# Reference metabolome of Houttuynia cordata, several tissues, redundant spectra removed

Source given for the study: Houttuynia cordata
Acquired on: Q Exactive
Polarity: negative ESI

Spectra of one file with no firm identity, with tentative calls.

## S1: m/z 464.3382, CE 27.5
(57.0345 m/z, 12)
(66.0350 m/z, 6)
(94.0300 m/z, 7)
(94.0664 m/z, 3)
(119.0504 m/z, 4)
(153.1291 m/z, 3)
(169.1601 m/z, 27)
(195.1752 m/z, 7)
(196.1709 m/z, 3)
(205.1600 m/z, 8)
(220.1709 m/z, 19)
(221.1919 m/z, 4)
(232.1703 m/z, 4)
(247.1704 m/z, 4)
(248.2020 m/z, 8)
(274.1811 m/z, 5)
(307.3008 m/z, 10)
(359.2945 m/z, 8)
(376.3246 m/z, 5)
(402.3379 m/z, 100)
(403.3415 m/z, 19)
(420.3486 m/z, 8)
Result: Ion formula probably C27H46NO5-. Confidence 0.82.
Peaks:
  420.3486 = C26H46NO3- (loss of CO2)
  402.3379 = C26H44NO2- (loss of CH2O3)
  307.3008 = C21H39O-
  274.1811 = C17H24NO2-
  248.2020 = C16H26NO-
  232.1703 = C15H22NO-
  220.1709 = C14H22NO-
  205.1600 = C14H21O-
  195.1752 = C13H23O-
  169.1601 = C11H21O-
  94.0300 = C5H4NO-
  66.0350 = C4H4N-
  57.0345 = C3H5O-

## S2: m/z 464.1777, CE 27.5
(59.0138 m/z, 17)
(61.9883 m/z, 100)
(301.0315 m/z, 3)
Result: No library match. No formula scored well. Low-mass fragments fit 59.0138 C2H3O2-.

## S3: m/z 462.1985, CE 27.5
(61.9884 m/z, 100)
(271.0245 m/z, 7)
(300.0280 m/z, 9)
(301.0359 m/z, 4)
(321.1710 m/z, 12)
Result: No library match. No formula scored well.

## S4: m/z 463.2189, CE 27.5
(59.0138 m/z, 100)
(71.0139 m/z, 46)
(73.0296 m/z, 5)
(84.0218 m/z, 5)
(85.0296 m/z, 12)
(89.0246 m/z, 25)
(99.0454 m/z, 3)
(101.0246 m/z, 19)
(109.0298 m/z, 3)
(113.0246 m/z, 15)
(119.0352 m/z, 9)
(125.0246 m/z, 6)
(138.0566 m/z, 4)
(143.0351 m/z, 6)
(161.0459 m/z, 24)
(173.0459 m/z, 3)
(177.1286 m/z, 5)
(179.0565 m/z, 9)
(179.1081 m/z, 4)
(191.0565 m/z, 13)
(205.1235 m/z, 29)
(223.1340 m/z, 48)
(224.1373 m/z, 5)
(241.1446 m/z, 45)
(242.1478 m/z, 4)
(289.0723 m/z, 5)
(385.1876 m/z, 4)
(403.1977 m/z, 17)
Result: Likely formula C19H32O9 ([M+CH3COO]-, ion C21H35O11-). Confidence 0.79.
Peaks:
  403.1977 = C19H31O9- (loss of C2H4O2)
  385.1876 = C19H29O8- (loss of C2H6O3)
  241.1446 = C13H21O4-
  223.1340 = C13H19O3-
  205.1235 = C13H17O2-
  191.0565 = C7H11O6-
  179.1081 = C11H15O2-
  179.0565 = C6H11O6-
  177.1286 = C12H17O-
  161.0459 = C6H9O5-
  143.0351 = C6H7O4-
  125.0246 = C6H5O3-
  119.0352 = C4H7O4-
  113.0246 = C5H5O3-
  101.0246 = C4H5O3-
  89.0246 = C3H5O3-
  85.0296 = C4H5O2-
  73.0296 = C3H5O2-
  71.0139 = C3H3O2-
  59.0138 = C2H3O2-

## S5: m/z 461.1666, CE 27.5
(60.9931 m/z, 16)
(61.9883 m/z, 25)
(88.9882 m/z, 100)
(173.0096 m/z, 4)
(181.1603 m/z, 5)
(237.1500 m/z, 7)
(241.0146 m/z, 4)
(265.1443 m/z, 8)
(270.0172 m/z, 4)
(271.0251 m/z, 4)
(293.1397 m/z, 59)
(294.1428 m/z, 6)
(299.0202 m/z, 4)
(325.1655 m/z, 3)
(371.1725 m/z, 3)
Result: Ion formula probably C20H29O12-. Confidence 0.76.
Peaks:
  293.1397 = C16H21O5-
  265.1443 = C15H21O4-
  237.1500 = C14H21O3-
  181.1603 = C12H21O-
  173.0096 = C6H5O6-
  88.9882 = C2HO4-
  60.9931 = CHO3-

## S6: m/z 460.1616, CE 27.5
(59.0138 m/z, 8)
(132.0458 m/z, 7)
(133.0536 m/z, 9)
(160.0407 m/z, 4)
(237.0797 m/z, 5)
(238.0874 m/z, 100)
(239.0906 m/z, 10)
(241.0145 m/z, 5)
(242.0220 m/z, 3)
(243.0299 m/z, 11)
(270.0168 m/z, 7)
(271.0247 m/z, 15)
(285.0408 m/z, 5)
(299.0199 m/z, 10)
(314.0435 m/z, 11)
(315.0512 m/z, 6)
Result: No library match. Ranked ion formulas (unconfirmed): C23H26NO9- (94% of fragment height). If right, neutral C23H27NO9, [M-H]-. Assuming C23H26NO9-: main product ions: 315.0512 C16H11O7-, 285.0408 C15H9O6-, 243.0299 C13H7O5-, 238.0874 C15H12NO2-, 160.0407 C9H6NO2-, 132.0458 C8H6NO-, 59.0138 C2H3O2-.

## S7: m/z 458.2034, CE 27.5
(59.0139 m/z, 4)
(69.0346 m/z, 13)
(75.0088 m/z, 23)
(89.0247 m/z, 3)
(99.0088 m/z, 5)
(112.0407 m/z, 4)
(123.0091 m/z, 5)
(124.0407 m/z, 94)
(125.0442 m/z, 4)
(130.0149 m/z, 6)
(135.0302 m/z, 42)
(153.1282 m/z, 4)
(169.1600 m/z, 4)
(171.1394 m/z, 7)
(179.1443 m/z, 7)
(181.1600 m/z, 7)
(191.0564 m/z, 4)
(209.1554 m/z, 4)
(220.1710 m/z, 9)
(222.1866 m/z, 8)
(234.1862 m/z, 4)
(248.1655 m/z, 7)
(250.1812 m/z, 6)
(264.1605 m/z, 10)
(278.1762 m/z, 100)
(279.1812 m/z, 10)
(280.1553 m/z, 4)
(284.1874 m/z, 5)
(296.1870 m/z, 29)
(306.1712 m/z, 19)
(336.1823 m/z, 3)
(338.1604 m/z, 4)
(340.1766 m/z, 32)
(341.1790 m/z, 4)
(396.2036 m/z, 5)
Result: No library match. Ranked ion formulas (unconfirmed): C21H32NO10- (100% of fragment height); C22H36NO5S2- (96% of fragment height). If right, neutral C21H33NO10, [M-H]-. Assuming C21H32NO10-: main product ions: 396.2036 C20H30NO7-, 340.1766 C17H26NO6-, 338.1604 C17H24NO6-, 306.1712 C17H24NO4-, 296.1870 C16H26NO4-, 284.1874 C15H26NO4-, 278.1762 C16H24NO3-, 264.1605 C15H22NO3-, 250.1812 C15H24NO2-, 248.1655 C15H22NO2-, 222.1866 C14H24NO-, 220.1710 C14H22NO-, 209.1554 C13H21O2-, 191.0564 C7H11O6-, 181.1600 C12H21O-, 179.1443 C12H19O-, 171.1394 C10H19O2-, 135.0302 C4H7O5-, 130.0149 C4H4NO4-, 124.0407 C6H6NO2-, 112.0407 C5H6NO2-, 99.0088 C4H3O3-, 75.0088 C2H3O3-, 69.0346 C4H5O-.

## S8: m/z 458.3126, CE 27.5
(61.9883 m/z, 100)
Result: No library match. Ranked ion formulas (unconfirmed): C24H44NO7- (64% of fragment height).

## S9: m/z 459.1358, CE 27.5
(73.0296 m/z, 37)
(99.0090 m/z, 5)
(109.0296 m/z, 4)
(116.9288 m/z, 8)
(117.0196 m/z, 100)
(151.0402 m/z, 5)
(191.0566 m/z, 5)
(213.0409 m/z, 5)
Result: Ion formula probably C16H27O15-. Confidence 0.76.
Peaks:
  213.0409 = C9H9O6-
  191.0566 = C7H11O6-
  151.0402 = C8H7O3-
  117.0196 = C4H5O4-
  99.0090 = C4H3O3-
  73.0296 = C3H5O2-

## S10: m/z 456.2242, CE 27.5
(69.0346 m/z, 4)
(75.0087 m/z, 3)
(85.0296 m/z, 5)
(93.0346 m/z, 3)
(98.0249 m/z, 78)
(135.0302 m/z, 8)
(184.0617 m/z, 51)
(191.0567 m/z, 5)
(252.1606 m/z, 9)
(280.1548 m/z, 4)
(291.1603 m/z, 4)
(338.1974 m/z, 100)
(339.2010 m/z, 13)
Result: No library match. Ranked ion formulas (unconfirmed): C22H34NO9- (94% of fragment height). If right, neutral C22H35NO9, [M-H]-. Assuming C22H34NO9-: peaks explained: 338.1974 C18H28NO5-, 280.1548 C15H22NO4-, 252.1606 C14H22NO3-, 191.0567 C7H11O6-, 184.0617 C8H10NO4-, 135.0302 C4H7O5-, 98.0249 C4H4NO2-, 85.0296 C4H5O2-.

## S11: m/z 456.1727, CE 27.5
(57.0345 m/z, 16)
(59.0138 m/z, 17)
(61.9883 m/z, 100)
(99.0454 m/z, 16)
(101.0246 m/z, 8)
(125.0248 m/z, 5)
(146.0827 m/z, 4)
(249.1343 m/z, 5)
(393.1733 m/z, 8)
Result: Ion formula probably C17H30NO13-. Confidence 0.68.
Peaks:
  249.1343 = C11H21O6-
  125.0248 = C6H5O3-
  101.0246 = C4H5O3-
  99.0454 = C5H7O2-
  59.0138 = C2H3O2-
  57.0345 = C3H5O-

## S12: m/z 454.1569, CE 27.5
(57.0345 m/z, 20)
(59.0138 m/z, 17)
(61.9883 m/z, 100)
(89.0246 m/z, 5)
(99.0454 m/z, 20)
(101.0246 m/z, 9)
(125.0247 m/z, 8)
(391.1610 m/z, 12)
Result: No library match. Ranked ion formulas (unconfirmed): C17H28NO13- (93% of fragment height). Assuming C17H28NO13-: fragments: 125.0247 C6H5O3-, 101.0246 C4H5O3-, 99.0454 C5H7O2-, 89.0246 C3H5O3-, 59.0138 C2H3O2-, 57.0345 C3H5O-.

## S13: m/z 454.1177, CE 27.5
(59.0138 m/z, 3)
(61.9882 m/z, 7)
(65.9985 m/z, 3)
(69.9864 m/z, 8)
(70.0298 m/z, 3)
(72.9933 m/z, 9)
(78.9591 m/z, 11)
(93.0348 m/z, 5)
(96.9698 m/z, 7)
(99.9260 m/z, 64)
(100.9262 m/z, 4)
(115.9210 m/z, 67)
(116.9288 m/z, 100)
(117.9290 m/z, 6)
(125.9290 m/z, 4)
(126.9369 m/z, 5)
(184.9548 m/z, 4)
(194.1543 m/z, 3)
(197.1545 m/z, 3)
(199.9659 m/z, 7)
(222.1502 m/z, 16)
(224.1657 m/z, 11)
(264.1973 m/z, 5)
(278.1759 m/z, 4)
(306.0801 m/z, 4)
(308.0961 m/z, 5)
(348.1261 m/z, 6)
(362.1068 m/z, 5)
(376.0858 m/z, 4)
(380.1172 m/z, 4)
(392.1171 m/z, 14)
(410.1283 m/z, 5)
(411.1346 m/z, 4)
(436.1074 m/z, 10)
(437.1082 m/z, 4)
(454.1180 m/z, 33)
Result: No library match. No formula scored well. Mass differences fit H2O to 436.1074. Low-mass fragments fit 72.9933 C2HO3-.

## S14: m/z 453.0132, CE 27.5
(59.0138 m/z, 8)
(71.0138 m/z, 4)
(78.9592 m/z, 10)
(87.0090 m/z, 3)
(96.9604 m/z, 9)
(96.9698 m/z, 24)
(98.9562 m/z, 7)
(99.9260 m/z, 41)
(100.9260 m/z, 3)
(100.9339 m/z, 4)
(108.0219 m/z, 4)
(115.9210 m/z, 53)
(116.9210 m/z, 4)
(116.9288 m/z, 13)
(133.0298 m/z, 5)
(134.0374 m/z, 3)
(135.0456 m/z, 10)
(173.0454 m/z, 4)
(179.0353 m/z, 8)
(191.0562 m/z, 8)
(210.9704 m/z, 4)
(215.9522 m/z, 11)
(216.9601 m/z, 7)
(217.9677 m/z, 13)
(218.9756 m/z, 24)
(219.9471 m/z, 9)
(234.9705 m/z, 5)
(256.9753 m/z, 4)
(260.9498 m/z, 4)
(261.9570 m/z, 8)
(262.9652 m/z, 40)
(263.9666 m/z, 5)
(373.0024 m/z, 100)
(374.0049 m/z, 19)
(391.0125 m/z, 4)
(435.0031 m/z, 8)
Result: Reads as inorganic or metal-containing ion. Confidence 0.80.

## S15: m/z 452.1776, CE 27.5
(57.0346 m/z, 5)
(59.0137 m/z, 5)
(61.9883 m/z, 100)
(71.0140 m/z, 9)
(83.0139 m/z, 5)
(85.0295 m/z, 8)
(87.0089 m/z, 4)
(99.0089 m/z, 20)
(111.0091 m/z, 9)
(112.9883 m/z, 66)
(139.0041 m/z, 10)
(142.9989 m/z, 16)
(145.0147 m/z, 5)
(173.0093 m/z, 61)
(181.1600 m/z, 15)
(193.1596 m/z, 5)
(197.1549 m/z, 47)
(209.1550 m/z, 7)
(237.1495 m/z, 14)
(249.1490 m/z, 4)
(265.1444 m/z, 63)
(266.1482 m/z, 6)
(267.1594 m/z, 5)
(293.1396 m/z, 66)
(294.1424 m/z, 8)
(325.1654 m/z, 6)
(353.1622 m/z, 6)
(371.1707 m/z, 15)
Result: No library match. Ranked ion formulas (unconfirmed): C18H30NO12- (92% of fragment height). Assuming C18H30NO12-: fragments: 325.1654 C17H25O6-, 293.1396 C16H21O5-, 267.1594 C15H23O4-, 265.1444 C15H21O4-, 237.1495 C14H21O3-, 209.1550 C13H21O2-, 197.1549 C12H21O2-, 193.1596 C13H21O-, 181.1600 C12H21O-, 173.0093 C6H5O6-, 145.0147 C5H5O5-, 142.9989 C5H3O5-, 112.9883 C4HO4-, 111.0091 C5H3O3-, 99.0089 C4H3O3-, 85.0295 C4H5O2-, 83.0139 C4H3O2-, 71.0140 C3H3O2-, 59.0137 C2H3O2-, 57.0346 C3H5O-.

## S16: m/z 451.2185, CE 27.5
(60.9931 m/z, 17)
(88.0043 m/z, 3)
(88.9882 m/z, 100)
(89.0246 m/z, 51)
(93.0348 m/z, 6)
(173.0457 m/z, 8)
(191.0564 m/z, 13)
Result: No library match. No formula scored well. Low-mass fragments fit 93.0348 C6H5O-, 89.0246 C3H5O3-. Commonly read as 89.0246 (lactate), though other structures fit.
